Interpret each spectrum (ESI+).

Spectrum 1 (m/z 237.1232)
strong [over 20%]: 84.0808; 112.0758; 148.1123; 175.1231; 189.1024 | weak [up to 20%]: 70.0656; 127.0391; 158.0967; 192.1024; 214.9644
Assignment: Ion formula probably C12H17N2O3+. It comes off at 50 s.
Peak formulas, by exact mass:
  70.0656: C4H8N+
  84.0808: C5H10N+
  112.0758: C6H10NO+
  127.0391: C6H7O3+
  148.1123: C10H14N+ (C2H3NO3 lost)
  158.0967: C11H12N+ (CH5NO3 lost)
  175.1231: C11H15N2+ (CH2O3 lost)
  189.1024: C11H13N2O+ (CH4O2 lost)
  192.1024: C11H14NO2+ (CH3NO lost)
Ranked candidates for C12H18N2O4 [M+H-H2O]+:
  0.30 pyrraline, NC(CCCCn1c(C=O)ccc1CO)C(=O)O
  0.70 none of these

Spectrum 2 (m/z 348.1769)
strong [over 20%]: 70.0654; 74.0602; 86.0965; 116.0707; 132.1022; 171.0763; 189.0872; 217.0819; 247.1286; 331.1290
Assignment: Tentatively Thr-Asp-Ile, CCC(C)C(NC(=O)C(CC(=O)O)NC(=O)C(N)C(C)O)C(=O)O or a related isomer (C14H25N3O7, [M+H]+). Class: Polypeptides. It comes off at 58 s.
Peak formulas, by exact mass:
  70.0654: C4H8N+
  74.0602: C3H8NO+
  86.0965: C5H12N+
  116.0707: C5H10NO2+
  132.1022: C6H14NO2+
  171.0763: C7H11N2O3+
  189.0872: C7H13N2O4+
  217.0819: C8H13N2O5+
  247.1286: C10H19N2O5+
Ranked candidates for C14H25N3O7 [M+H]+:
  0.28 Thr-Asp-Ile, CCC(C)C(NC(=O)C(CC(=O)O)NC(=O)C(N)C(C)O)C(=O)O
  0.10 Thr-Asp-Leu, CC(C)CC(NC(=O)C(CC(=O)O)NC(=O)C(N)C(C)O)C(=O)O
  0.62 none of these

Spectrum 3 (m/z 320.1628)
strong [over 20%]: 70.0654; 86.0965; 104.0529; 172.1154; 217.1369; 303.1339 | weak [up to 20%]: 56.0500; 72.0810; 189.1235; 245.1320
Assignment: Tentatively Met-Leu-Gly, CSCCC(N)C(=O)NC(CC(C)C)C(=O)NCC(=O)O or a related isomer (C13H25N3O4S, [M+H]+). Class: Carboxylic acids and derivatives. It comes off at 62 s.
Peak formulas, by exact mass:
  56.0500: C3H6N+
  70.0654: C4H8N+
  72.0810: C4H10N+
  86.0965: C5H12N+
  104.0529: C4H10NS+
  172.1154: C9H18NS+
  189.1235: C8H17N2O3+
  217.1369: C10H21N2OS+
  245.1320: C11H21N2O2S+ (C2H5NO2 lost)
Ranked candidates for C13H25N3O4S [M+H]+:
  0.18 Met-Leu-Gly, CSCCC(N)C(=O)NC(CC(C)C)C(=O)NCC(=O)O
  0.11 Met-Ile-Gly, CCC(C)C(NC(=O)C(N)CCSC)C(=O)NCC(=O)O
  0.71 none of these

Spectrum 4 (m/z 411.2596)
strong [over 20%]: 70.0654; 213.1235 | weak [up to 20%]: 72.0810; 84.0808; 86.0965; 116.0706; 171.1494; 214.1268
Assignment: [M+H]+ of C20H34N4O5; probably CC(C)C(N)C(=O)NC(C(=O)N1CCCC1C(=O)N1CCCC1C(=O)O)C(C)C or a near isomer. Class: Polypeptides. It comes off at 89 s.
Peak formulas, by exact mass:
  70.0654: C4H8N+
  72.0810: C4H10N+
  84.0808: C5H10N+
  86.0965: C5H12N+
  116.0706: C5H10NO2+
  171.1494: C9H19N2O+
  213.1235: C10H17N2O3+
Ranked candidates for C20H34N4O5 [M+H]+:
  0.75 CC(C)C(N)C(=O)NC(C(=O)N1CCCC1C(=O)N1CCCC1C(=O)O)C(C)C
  0.25 none of these

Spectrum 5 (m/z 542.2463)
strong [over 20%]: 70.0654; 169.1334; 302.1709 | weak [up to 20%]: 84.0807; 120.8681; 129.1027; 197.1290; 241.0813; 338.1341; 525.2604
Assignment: C23H36N5O10+; most likely C23H35N5O10 as [M+H]+. No structure assigned. It comes off at 90 s.
Peak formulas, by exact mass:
  70.0654: C4H8N+
  84.0807: C5H10N+
  129.1027: C6H13N2O+
  169.1334: C9H17N2O+
  197.1290: C10H17N2O2+
  241.0813: C10H13N2O5+
  302.1709: C13H24N3O5+
  338.1341: C15H20N3O6+
Ranked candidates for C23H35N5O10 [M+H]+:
  0.19 CC(C)C(NC(=O)C1CCCN1C(=O)C(CCC(=O)O)NC(=O)C1CCC(=O)N1)C(=O)NC(CO)C(=O)O (in silico)
  0.81 none of these

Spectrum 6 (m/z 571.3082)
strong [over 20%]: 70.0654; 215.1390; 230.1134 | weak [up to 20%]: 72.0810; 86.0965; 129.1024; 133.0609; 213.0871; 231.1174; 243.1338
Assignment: Tentative formulas, best first: C25H43N6O9+, score 0.82. The first would be C25H42N6O9 as [M+H]+. Assuming C25H43N6O9+: fragments: 243.1338 C11H19N2O4+, 230.1134 C9H16N3O4+, 215.1390 C10H19N2O3+, 213.0871 C9H13N2O4+, 133.0609 C4H9N2O3+, 129.1024 C6H13N2O+, 86.0965 C5H12N+, 72.0810 C4H10N+, 70.0654 C4H8N+. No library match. It comes off at 128 s.

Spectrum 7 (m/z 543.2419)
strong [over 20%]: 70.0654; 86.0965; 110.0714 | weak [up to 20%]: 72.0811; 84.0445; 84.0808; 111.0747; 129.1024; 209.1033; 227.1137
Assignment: Ion formula probably C25H36N4NaO8+. This ion alone may not settle the call. It comes off at 135 s.
Peak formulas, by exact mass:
  70.0654: C4H8N+
  72.0811: C4H10N+
  84.0445: C4H6NO+
  84.0808: C5H10N+
  86.0965: C5H12N+
  110.0714: C5H8N3+
  129.1024: C6H13N2O+
  209.1033: C9H13N4O2+
  227.1137: C9H15N4O3+

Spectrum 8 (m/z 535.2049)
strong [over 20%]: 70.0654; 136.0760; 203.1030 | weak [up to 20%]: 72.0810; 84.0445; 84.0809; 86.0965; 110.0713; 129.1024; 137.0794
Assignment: Low-mass fragments fit 136.0760 C8H10NO+, 129.1024 C6H13N2O+, 110.0713 C5H8N3+, 86.0965 C5H12N+, 84.0809 C5H10N+, 84.0445 C4H6NO+, 72.0810 C4H10N+, 70.0654 C4H8N+. Commonly read as 136.0760 (tyrosine immonium), 86.0965 (leucine or isoleucine immonium), 70.0654 (proline immonium), though other structures fit. No confident formula. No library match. It comes off at 137 s.

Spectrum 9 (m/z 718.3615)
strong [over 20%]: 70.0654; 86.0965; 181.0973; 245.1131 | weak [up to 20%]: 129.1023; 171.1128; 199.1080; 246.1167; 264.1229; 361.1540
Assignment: Ion formula probably C30H52N7O13+. This spectrum alone may not be enough to confirm it. It comes off at 140 s.
Peak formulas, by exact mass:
  70.0654: C4H8N+
  86.0965: C5H12N+
  129.1023: C6H13N2O+
  171.1128: C8H15N2O2+
  181.0973: C9H13N2O2+
  199.1080: C9H15N2O3+
  245.1131: C10H17N2O5+
  264.1229: C14H18NO4+
  361.1540: C22H21N2O3+

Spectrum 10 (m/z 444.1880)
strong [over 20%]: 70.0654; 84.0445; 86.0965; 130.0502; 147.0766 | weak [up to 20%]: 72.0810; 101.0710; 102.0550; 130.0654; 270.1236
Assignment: C21H26N5O6+; most likely C21H25N5O6 as [M+H]+. No structure assigned. It comes off at 148 s.
Peak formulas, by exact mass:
  70.0654: C4H8N+
  72.0810: C4H10N+
  84.0445: C4H6NO+
  86.0965: C5H12N+
  101.0710: C4H9N2O+
  102.0550: C4H8NO2+
  130.0502: C5H8NO3+
  130.0654: C9H8N+
  147.0766: C5H11N2O3+
  270.1236: C15H16N3O2+
Ranked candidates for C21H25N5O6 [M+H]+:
  0.12 NC(=O)CCC(NC(=O)C(Cc1c[nH]c2ccccc12)NC(=O)C1CCC(=O)N1)C(=O)O (in silico)
  0.03 CC=C(NC(=O)C(Cc1c[nH]c2ccccc12)NC=O)C(=O)NC(CCC(N)=O)C(=O)O (in silico)
  0.85 none of these

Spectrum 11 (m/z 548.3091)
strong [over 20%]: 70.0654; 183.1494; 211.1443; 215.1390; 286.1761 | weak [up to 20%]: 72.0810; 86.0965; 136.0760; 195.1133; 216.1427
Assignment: Low-mass fragments fit 136.0760 C8H10NO+, 86.0965 C5H12N+, 72.0810 C4H10N+, 70.0654 C4H8N+. Commonly read as 86.0965 (leucine or isoleucine immonium), 70.0654 (proline immonium), though other structures fit. Tentative formulas, best first: C30H43N3NaO5+, score 0.09. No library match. It comes off at 152 s.

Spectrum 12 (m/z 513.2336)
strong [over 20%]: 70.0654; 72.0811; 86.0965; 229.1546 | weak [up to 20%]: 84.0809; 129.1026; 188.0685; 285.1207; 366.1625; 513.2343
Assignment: Ion formula probably C24H34N4NaO7+. This ion alone may not settle the call. It comes off at 157 s.
Peak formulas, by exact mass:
  70.0654: C4H8N+
  72.0811: C4H10N+
  84.0809: C5H10N+
  86.0965: C5H12N+
  129.1026: C6H13N2O+
  188.0685: C9H11NNaO2+
  229.1546: C11H21N2O3+
  285.1207: C14H18N2NaO3+
  513.2343: C24H34N4NaO7+ precursor

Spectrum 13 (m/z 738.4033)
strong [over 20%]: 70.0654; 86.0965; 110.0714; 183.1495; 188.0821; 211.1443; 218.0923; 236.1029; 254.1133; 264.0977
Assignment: C34H56N7O11+; most likely C34H55N7O11 as [M+H]+. No structure assigned. A better scan would help confirm this. It comes off at 159 s.
Peak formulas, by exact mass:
  70.0654: C4H8N+
  86.0965: C5H12N+
  110.0714: C5H8N3+
  183.1495: C10H19N2O+
  188.0821: C10H10N3O+
  211.1443: C11H19N2O2+
  218.0923: C11H12N3O2+
  236.1029: C11H14N3O3+
  254.1133: C11H16N3O4+
  264.0977: C12H14N3O4+

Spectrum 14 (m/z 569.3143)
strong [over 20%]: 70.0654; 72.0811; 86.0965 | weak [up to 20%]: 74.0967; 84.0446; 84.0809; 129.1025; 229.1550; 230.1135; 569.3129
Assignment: Low-mass fragments fit 129.1025 C6H13N2O+, 86.0965 C5H12N+, 84.0809 C5H10N+, 84.0446 C4H6NO+, 74.0967 C4H12N+, 72.0811 C4H10N+, 70.0654 C4H8N+. Commonly read as 86.0965 (leucine or isoleucine immonium), 70.0654 (proline immonium), though other structures fit. No confident formula. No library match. It comes off at 164 s.

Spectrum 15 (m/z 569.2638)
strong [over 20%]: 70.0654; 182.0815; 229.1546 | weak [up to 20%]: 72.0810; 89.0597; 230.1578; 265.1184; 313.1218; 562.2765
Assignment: C26H41N4O8S+; most likely C26H40N4O8S as [M+H]+. No structure assigned. Class: Carboxylic acids and derivatives. It comes off at 210 s.
Peak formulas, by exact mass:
  70.0654: C4H8N+
  72.0810: C4H10N+
  89.0597: C4H9O2+
  182.0815: C9H12NO3+
  229.1546: C11H21N2O3+
  265.1184: C13H17N2O4+
  313.1218: C14H21N2O4S+

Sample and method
MS platform: Q Exactive
Run type: blank
Title: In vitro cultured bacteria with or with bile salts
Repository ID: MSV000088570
